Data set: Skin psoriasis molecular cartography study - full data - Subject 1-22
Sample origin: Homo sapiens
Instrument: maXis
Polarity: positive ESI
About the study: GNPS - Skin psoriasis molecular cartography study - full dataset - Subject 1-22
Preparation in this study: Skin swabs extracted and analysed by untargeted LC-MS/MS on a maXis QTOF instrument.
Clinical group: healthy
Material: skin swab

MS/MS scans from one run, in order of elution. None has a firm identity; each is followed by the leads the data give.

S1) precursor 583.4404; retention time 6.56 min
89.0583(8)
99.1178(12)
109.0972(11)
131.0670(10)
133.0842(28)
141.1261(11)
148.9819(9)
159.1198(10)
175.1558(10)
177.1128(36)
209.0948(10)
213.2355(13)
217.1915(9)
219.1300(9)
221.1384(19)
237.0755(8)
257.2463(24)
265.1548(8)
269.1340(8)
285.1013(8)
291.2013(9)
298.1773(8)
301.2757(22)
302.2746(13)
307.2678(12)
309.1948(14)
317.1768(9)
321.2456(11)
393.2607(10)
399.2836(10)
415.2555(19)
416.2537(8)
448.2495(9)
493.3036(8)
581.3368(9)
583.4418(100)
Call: Composition C30H63O10+; not identified further. This scan alone may not settle the call.

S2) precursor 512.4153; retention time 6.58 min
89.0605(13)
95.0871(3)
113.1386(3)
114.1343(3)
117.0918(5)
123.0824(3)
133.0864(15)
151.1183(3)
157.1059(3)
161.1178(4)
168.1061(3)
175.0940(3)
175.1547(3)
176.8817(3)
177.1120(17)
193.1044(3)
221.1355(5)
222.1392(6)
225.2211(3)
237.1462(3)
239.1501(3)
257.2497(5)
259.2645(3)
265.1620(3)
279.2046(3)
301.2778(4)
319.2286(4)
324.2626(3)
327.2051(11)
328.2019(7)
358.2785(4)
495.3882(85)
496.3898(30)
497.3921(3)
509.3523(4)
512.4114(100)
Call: [M+NH4]+ of C26H54O8; a weak lead is Dodecylheptaglycol, CCCCCCCCCCCCOCCOCCOCCOCCOCCOCCOCCO or something close to it. Class: Organooxygen compounds. Estimated probability 0.65.
Assigned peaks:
  512.4114 = C26H58NO8+ (precursor)
  495.3882 = C26H55O8+ (loss of NH3)
  259.2645 = C16H35O2+
  177.1120 = C8H17O4+
  161.1178 = C8H17O3+
  133.0864 = C6H13O3+
  117.0918 = C6H13O2+
  89.0605 = C4H9O2+
Structure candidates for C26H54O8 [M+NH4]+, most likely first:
  Dodecylheptaglycol, CCCCCCCCCCCCOCCOCCOCCOCCOCCOCCOCCO 0.65
  other 0.35

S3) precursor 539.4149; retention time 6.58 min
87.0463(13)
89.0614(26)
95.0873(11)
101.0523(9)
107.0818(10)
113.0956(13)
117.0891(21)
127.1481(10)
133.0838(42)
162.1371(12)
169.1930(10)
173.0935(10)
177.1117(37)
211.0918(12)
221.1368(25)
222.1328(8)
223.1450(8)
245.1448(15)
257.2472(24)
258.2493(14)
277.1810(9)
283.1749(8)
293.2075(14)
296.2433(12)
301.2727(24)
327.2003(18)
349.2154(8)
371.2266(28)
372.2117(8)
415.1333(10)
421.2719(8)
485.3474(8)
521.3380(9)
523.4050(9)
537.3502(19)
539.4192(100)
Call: Ion C28H59O9+, likely [M+H]+ of C28H58O9; structure open.

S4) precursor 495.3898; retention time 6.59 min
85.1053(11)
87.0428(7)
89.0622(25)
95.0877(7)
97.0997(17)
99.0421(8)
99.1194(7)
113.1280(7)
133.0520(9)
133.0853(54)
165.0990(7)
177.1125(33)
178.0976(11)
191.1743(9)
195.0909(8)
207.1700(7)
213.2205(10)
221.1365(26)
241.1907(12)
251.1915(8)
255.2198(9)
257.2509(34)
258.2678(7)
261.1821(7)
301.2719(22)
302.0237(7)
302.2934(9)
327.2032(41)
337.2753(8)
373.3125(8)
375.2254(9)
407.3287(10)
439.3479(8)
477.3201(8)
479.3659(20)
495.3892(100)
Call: Tentative composition C26H55O8+.

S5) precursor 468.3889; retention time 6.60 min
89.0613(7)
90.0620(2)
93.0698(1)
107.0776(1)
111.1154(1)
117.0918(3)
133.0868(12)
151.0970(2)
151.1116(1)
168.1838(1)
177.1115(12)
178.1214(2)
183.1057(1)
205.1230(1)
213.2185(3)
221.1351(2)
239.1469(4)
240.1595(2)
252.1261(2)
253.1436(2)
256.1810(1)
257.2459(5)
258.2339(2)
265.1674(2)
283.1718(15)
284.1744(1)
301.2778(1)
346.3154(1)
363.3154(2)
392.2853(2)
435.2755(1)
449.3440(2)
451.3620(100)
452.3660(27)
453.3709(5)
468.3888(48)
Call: [M+NH4]+ of C24H50O7; a weak lead is Hexaethylene glycol monododecyl ether, CCCCCCCCCCCCOCCOCCOCCOCCOCCOCCO or something close to it. Class: Organooxygen compounds. Estimated probability 0.69.
Assigned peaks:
  468.3888 = C24H54NO7+ (precursor)
  451.3620 = C24H51O7+ (loss of NH3)
  257.2459 = C16H33O2+
  239.1469 = C10H23O6+
Structure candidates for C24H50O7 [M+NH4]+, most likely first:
  Hexaethylene glycol monododecyl ether, CCCCCCCCCCCCOCCOCCOCCOCCOCCOCCO 0.69
  other 0.31

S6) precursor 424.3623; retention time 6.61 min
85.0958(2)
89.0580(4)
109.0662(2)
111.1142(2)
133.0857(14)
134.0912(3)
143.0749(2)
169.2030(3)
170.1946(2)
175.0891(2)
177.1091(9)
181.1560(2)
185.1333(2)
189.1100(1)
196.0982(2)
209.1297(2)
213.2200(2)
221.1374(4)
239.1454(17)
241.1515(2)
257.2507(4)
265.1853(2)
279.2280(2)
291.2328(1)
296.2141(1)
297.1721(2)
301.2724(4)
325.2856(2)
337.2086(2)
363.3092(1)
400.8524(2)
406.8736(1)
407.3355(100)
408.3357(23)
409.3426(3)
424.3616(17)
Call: Likely Laureth-5, CCCCCCCCCCCCOCCOCCOCCOCCOCCO or a close isomer (C22H46O6, [M+NH4]+). This scan alone may not settle the call. Estimated probability 0.76.
Assigned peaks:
  424.3616 = C22H50NO6+ (precursor)
  407.3355 = C22H47O6+ (loss of NH3)
Structure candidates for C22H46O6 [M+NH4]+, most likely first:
  Laureth-5, CCCCCCCCCCCCOCCOCCOCCOCCOCCO 0.76
  other 0.24

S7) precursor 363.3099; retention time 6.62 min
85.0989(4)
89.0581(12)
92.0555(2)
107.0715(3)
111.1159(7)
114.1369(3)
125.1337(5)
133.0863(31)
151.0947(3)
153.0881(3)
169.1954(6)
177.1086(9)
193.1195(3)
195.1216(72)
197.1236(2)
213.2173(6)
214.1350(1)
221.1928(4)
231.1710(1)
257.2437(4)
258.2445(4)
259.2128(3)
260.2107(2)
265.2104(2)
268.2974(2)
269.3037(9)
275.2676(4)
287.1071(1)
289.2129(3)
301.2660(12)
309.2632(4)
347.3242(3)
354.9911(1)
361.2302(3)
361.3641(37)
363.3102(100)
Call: [M+H]+ of C20H42O5; a weak lead is 3,6,9,12-Tetraoxatetracosan-1-ol, CCCCCCCCCCCCOCCOCCOCCOCCO or something close to it. Class: Organooxygen compounds. Estimated probability 0.58.
Assigned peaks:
  363.3102 = C20H43O5+ (precursor)
  195.1216 = C8H19O5+
  169.1954 = C12H25+
  111.1159 = C8H15+
Structure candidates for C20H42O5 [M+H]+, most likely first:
  3,6,9,12-Tetraoxatetracosan-1-ol, CCCCCCCCCCCCOCCOCCOCCOCCO 0.40
  2-[2-[2-[2-(3-methylundecoxy)ethoxy]ethoxy]ethoxy]ethanol, CCCCCCCCC(C)CCOCCOCCOCCOCCO 0.05
  2-[2-[2-[2-(2-methylundecoxy)ethoxy]ethoxy]ethoxy]ethanol, CCCCCCCCCC(C)COCCOCCOCCOCCO 0.04
  other 0.51

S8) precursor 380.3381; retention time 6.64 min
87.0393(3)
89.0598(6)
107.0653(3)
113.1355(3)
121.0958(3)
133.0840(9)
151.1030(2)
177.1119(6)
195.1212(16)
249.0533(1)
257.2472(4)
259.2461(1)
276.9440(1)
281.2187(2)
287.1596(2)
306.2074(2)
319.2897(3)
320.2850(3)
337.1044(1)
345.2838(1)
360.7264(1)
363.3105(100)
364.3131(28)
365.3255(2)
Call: Likely 3,6,9,12-Tetraoxatetracosan-1-ol, CCCCCCCCCCCCOCCOCCOCCOCCO or a close isomer (C20H42O5, [M+NH4]+). This scan alone may not settle the call. Estimated probability 0.76.
Assigned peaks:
  363.3105 = C20H43O5+ (loss of NH3)
  195.1212 = C8H19O5+
Structure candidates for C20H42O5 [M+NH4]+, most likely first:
  3,6,9,12-Tetraoxatetracosan-1-ol, CCCCCCCCCCCCOCCOCCOCCOCCO 0.76
  other 0.24

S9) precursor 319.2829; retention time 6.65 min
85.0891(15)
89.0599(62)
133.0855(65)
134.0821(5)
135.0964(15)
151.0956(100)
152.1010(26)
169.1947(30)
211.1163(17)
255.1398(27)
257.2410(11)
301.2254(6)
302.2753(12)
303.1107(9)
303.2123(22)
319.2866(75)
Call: Ion C18H39O4+, likely [M+H]+ of C18H38O4; structure open. This scan alone may not settle the call. Estimated probability 0.85.
Assigned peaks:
  319.2866 = C18H39O4+ (precursor)
  169.1947 = C12H25+
  151.0956 = C6H15O4+
Structure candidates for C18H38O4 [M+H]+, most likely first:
  Triethylene Glycol Monododecyl Ether, CCCCCCCCCCCCOCCOCCOCCO 0.15
  other 0.85

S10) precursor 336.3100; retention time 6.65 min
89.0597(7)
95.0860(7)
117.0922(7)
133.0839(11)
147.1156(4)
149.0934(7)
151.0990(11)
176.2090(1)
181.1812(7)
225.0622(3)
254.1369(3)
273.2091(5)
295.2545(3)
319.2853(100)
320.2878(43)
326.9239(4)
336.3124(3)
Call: Tentative composition C18H42NO4+. This scan alone may not settle the call. Estimated probability 0.73.
Assigned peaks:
  336.3124 = C18H42NO4+ (precursor)
  319.2853 = C18H39O4+ (loss of NH3)
  147.1156 = C11H15+
  95.0860 = C7H11+
Structure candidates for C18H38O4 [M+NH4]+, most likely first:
  Triethylene Glycol Monododecyl Ether, CCCCCCCCCCCCOCCOCCOCCO 0.10
  other 0.90

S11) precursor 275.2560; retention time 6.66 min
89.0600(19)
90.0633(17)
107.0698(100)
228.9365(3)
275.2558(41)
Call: [M+H]+ of C16H34O3; a weak lead is 2-(2-dodecoxyethoxy)ethanol, CCCCCCCCCCCCOCCOCCO or something close to it. Class: Organooxygen compounds. This scan alone may not settle the call. Estimated probability 0.60.
Assigned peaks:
  275.2558 = C16H35O3+ (precursor)
  107.0698 = C4H11O3+
Structure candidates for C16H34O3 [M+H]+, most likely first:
  2-(2-dodecoxyethoxy)ethanol, CCCCCCCCCCCCOCCOCCO 0.60
  other 0.40

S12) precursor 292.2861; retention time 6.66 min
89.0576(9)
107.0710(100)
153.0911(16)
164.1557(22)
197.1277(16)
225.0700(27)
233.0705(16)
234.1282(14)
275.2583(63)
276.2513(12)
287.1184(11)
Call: Ion C16H38NO3+, likely [M+NH4]+ of C16H34O3; structure open. This scan alone may not settle the call. Estimated probability 0.87.
Assigned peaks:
  276.2513 = C15H34NO3+ (loss of CH4)
  275.2583 = C16H35O3+ (loss of NH3)
  107.0710 = C4H11O3+
Structure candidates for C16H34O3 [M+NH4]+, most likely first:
  2-(2-dodecoxyethoxy)ethanol, CCCCCCCCCCCCOCCOCCO 0.38
  2-[2-(10-methylundecoxy)ethoxy]ethanol, CC(C)CCCCCCCCCOCCOCCO 0.03
  other 0.59

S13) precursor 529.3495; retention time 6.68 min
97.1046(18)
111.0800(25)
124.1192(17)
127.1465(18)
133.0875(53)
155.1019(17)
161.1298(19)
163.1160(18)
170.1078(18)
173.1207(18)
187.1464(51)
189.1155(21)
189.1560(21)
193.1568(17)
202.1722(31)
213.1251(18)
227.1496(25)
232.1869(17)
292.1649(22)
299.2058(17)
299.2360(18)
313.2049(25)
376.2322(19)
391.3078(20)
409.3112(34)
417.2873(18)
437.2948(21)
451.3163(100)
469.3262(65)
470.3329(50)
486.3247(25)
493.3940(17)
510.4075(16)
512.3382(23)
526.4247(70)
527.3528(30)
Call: Tentative composition C32H49O6+. This scan alone may not settle the call. Some main peaks are unassigned, so the spectrum may be mixed.

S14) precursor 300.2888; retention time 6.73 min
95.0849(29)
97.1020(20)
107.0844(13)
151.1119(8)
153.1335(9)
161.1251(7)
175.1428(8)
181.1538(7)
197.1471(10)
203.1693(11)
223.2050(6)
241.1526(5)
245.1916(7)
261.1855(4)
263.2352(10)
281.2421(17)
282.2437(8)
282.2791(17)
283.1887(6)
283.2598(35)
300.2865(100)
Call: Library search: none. No confident formula. Precursor loses H2O to 282.2791. Fragments with one fitting formula: 97.1020 C7H13+.

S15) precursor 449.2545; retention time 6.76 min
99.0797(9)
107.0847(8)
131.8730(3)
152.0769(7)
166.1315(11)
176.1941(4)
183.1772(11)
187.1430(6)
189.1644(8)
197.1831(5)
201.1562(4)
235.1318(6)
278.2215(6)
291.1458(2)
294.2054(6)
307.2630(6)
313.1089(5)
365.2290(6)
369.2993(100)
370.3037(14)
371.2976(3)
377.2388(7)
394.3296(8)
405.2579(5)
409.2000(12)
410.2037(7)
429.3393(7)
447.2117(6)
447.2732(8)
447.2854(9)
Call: Likely 2-[2-(2-tetradecoxyethoxy)ethoxy]ethyl hydrogen sulfate, CCCCCCCCCCCCCCOCCOCCOCCOS(=O)(=O)O or a close isomer (C20H42O7S, [M+Na]+). Class: Organic sulfuric acids and derivatives. This scan alone may not settle the call. Estimated probability 0.74.
Assigned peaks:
  369.2993 = C20H42NaO4+ (loss of SO3)
  189.1644 = C14H21+
  107.0847 = C8H11+
  99.0797 = C6H11O+
Structure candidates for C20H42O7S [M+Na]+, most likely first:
  2-[2-(2-tetradecoxyethoxy)ethoxy]ethyl hydrogen sulfate, CCCCCCCCCCCCCCOCCOCCOCCOS(=O)(=O)O 0.74
  other 0.26

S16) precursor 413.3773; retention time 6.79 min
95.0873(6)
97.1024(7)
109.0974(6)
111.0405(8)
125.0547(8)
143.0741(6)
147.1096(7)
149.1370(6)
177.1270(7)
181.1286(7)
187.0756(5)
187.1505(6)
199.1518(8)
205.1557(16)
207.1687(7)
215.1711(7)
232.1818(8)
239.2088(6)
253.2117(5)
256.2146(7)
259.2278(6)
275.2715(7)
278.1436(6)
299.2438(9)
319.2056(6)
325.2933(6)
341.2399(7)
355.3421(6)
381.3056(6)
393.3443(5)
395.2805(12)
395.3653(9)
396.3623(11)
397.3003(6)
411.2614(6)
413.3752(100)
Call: Tentative composition C29H49O+.
